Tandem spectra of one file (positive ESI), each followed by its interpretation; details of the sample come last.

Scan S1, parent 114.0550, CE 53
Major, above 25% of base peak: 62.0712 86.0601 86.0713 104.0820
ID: Likely formula C5H7NO2 ([M+H]+, ion C5H8NO2+). The spectrum may be mixed. Eluted at 1.9 min.

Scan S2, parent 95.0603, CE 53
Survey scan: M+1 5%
Major, above 25% of base peak: 54.0343 [C3H4N+ loss of C2H3N]
Minor, below 25%: 55.0420
ID: Composition C5H7N2+; not identified further. Eluted at 2.0 min.

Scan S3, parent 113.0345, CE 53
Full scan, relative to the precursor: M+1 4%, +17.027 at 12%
Major, above 25% of base peak: 70.0289 [C3H4NO+ loss of HNCO] 96.0080 [C4H2NO2+ loss of NH3] 113.0346 [precursor]
Minor, below 25%: 60.0091 68.0132 [C3H2NO+ loss of CH3NO] 72.0808 79.8744 91.9993 92.0051 95.0237 [C4H3N2O+ loss of H2O] 103.0039
ID: Likely Uracil, O=c1cc[nH]c(=O)[nH]1 or a close isomer (C4H4N2O2, [M+H]+). Eluted at 1.9 min.
Chance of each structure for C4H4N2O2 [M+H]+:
  Uracil, O=c1cc[nH]c(=O)[nH]1: 0.39
  other: 0.61

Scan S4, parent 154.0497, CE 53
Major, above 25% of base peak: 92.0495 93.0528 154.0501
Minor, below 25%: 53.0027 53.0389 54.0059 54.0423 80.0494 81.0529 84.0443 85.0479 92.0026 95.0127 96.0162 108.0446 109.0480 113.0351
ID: Likely formula C7H7NO3 ([M+H]+, ion C7H8NO3+). The spectrum may be mixed. Eluted at 1.8 min.

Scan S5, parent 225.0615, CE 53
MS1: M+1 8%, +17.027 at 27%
Major, above 25% of base peak: 92.0041 113.0346 [C4H5N2O2+] 151.0612 [C6H7N4O+ loss of C2H2O3] 197.1281
ID: Tentative composition C8H9N4O4+. Eluted at 1.9 min.

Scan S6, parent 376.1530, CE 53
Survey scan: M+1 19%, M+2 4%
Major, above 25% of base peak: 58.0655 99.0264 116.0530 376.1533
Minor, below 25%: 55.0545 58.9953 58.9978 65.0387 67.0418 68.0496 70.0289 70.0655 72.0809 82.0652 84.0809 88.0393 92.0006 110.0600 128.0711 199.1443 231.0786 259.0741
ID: By mass alone: 128.0711 C6H10NO2+, 110.0600 C6H8NO+, 88.0393 C3H6NO2+, 84.0809 C5H10N+, 82.0652 C5H8N+, 72.0809 C4H10N+, 70.0655 C4H8N+, 70.0289 C3H4NO+, 68.0496 C4H6N+, 65.0387 C5H5+, 58.0655 C3H8N+, 55.0545 C4H7+. Candidate ion formulas, none certain: C15H26N3O6S+ (92% of fragment height). Eluted at 1.8 min.

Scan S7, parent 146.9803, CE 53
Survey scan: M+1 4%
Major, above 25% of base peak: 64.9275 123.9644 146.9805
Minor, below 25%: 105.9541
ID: Reads as inorganic or metal-containing ion. Eluted at 1.8 min.

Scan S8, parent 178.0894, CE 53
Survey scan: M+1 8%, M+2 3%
Major, above 25% of base peak: 114.0915 [C6H12NO+ loss of CH4OS]
Minor, below 25%: 71.0492 [C4H7O+] 79.0543 90.0373 [C3H8NS+ loss of C4H8O2] 92.0043 92.0497 93.0531 103.0545 105.0698 108.0480 [C3H10NOS+ loss of C4H6O] 109.0481 137.0459 154.0502 155.0536
ID: Likely formula C7H15NO2S ([M+H]+, ion C7H16NO2S+). Eluted at 1.8 min.

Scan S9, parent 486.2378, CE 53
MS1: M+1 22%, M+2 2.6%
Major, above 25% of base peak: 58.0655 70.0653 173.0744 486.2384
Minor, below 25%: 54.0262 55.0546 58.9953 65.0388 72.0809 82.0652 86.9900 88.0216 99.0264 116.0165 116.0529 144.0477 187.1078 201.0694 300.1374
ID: By mass alone: 82.0652 C5H8N+, 72.0809 C4H10N+, 70.0653 C4H8N+, 58.0655 C3H8N+. Commonly read as 70.0653 (proline immonium), though other structures fit. Eluted at 1.8 min.

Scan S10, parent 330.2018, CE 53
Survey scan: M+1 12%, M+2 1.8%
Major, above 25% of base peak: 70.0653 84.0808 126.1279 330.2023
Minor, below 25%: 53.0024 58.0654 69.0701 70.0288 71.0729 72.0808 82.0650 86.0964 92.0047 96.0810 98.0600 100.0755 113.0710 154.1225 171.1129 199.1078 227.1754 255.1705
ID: Neutral losses: C2H5NO2 to 255.1705. By mass alone: 171.1129 C8H15N2O2+, 154.1225 C9H16NO+, 126.1279 C8H16N+, 113.0710 C5H9N2O+, 100.0755 C5H10NO+, 98.0600 C5H8NO+, 96.0810 C6H10N+, 86.0964 C5H12N+, 84.0808 C5H10N+, 82.0650 C5H8N+, 72.0808 C4H10N+, 70.0653 C4H8N+, 70.0288 C3H4NO+, 69.0701 C5H9+, 58.0654 C3H8N+. Commonly read as 84.0808 (lysine or pipecolate immonium), 70.0653 (proline immonium), though other structures fit. Candidate ion formulas, none certain: C15H28N3O5+ (97% of fragment height). Eluted at 1.9 min.

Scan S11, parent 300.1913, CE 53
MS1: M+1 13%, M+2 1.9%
Major, above 25% of base peak: 70.0653 [C4H8N+] 84.0809 [C5H10N+] 126.1278 [C8H16N+] 300.1918 [precursor]
Minor, below 25%: 53.0024 [C3HO+] 55.0545 [C4H7+] 57.0702 [C4H9+] 58.0654 [C3H8N+] 67.0545 [C5H7+] 69.0700 [C5H9+] 92.0022 109.1017 126.0915 141.1027 146.0808 154.1229 [C9H16NO+] 183.1489 [C10H19N2O+] 187.1079 [C8H15N2O3+] 197.1651 [C11H21N2O+] 211.1444 [C11H19N2O2+ loss of C3H7NO2] 225.1602 [C12H21N2O2+ loss of C2H5NO2] 283.1735
ID: Tentative composition C14H26N3O4+. The call may need more than this one scan. Eluted at 1.9 min.
Chance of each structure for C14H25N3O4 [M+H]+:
  Ala-Pro-Ile, CCC(C)C(NC(=O)C1CCCN1C(=O)C(C)N)C(=O)O: 0.18
  Ala-Ile-Pro, CCC(C)C(NC(=O)C(C)N)C(=O)N1CCCC1C(=O)O: 0.06
  Ala-Pro-Leu, CC(C)CC(NC(=O)C1CCCN1C(=O)C(C)N)C(=O)O: 0.04
  other: 0.72

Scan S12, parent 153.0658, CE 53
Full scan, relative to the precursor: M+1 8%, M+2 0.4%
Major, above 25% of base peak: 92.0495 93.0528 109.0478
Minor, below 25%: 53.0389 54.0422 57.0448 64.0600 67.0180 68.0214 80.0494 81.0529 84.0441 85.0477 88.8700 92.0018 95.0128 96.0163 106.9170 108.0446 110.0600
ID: [M+H]+ of C7H8N2O2, probably N1-Methyl-4-pyridone-3-carboxamide, Cn1ccc(=O)c(C(N)=O)c1. Some main peaks are unassigned, so the spectrum may be mixed. Eluted at 1.8 min.

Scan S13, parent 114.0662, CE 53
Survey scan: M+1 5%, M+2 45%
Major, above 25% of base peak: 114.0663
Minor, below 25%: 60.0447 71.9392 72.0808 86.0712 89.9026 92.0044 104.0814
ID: Likely formula C4H7N3O ([M+H]+, ion C4H8N3O+). Eluted at 2.0 min.

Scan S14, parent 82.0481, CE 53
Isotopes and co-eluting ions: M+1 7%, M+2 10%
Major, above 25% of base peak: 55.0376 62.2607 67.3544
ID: Composition C4H5N2+; not identified further. The selected precursor is its M+1 isotope peak. Eluted at 1.8 min.

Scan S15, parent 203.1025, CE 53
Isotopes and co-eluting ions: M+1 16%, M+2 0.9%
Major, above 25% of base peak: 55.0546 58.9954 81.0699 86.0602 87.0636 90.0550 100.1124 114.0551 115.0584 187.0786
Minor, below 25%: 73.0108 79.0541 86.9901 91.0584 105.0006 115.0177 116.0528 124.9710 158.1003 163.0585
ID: Tentative composition C8H15N2O4+. Some main peaks are unassigned, so the spectrum may be mixed. Eluted at 1.9 min.

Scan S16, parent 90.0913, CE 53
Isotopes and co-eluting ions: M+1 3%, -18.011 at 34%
Major, above 25% of base peak: 72.0809 [C4H10N+ loss of H2O] 90.0914 [precursor]
Minor, below 25%: 57.0577 70.0652 81.0703
ID: [M+H]+ of C4H11NO, probably Dimethylethanolamine, CN(C)CCO. Eluted at 1.8 min.
Chance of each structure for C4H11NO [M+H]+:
  Dimethylethanolamine, CN(C)CCO: 0.77
  other: 0.23

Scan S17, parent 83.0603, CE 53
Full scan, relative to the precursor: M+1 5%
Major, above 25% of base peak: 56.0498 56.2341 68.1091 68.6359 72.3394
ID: Composition C4H7N2+; not identified further. A better scan would help confirm this. Some main peaks are unassigned, so the spectrum may be mixed. Eluted at 2.0 min.

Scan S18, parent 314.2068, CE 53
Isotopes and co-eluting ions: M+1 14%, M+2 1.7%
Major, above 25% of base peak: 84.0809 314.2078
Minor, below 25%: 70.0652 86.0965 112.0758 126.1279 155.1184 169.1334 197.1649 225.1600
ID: By mass alone: 84.0809 C5H10N+. Commonly read as 84.0809 (lysine or pipecolate immonium), though other structures fit. Candidate ion formulas, none certain: C15H28N3O4+ (87% of fragment height). Eluted at 1.9 min.

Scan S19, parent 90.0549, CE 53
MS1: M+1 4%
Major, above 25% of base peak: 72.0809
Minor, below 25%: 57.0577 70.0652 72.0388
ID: Composition C3H8NO2+; not identified further. Some main peaks are unassigned, so the spectrum may be mixed. Eluted at 1.9 min.

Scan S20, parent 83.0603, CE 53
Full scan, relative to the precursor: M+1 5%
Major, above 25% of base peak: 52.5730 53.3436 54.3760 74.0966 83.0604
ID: Composition C4H7N2+; not identified further. A better scan would help confirm this. Some main peaks are unassigned, so the spectrum may be mixed. Eluted at 1.9 min.

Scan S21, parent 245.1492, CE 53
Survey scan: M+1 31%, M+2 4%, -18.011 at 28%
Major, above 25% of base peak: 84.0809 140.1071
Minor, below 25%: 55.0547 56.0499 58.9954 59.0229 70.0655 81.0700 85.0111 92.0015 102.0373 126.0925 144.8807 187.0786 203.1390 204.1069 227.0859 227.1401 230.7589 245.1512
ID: By mass alone: 140.1071 C8H14NO+, 84.0809 C5H10N+, 70.0655 C4H8N+, 56.0499 C3H6N+. Commonly read as 84.0809 (lysine or pipecolate immonium), though other structures fit. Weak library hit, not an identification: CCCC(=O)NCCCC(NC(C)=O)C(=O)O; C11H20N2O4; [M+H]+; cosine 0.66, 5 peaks. Eluted at 1.8 min.

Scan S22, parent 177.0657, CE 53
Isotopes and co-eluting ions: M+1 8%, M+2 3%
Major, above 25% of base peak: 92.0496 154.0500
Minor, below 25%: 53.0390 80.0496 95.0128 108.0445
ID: Likely formula C9H8N2O2 ([M+H]+, ion C9H9N2O2+). Some main peaks are unassigned, so the spectrum may be mixed. Eluted at 1.8 min.

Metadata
Species: Mus musculus
MS platform: Thermo Q Exactive Orbitrap
Study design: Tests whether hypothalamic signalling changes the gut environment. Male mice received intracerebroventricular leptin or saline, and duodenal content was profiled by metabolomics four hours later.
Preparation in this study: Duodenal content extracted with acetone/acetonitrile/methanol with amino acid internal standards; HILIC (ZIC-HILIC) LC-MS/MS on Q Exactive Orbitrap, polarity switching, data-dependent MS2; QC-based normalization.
This injection: treatment: intracerebroventricular leptin; material: duodenum intestinal content; time: 4 h after injection; dose: 3 µg per mouse
Dataset: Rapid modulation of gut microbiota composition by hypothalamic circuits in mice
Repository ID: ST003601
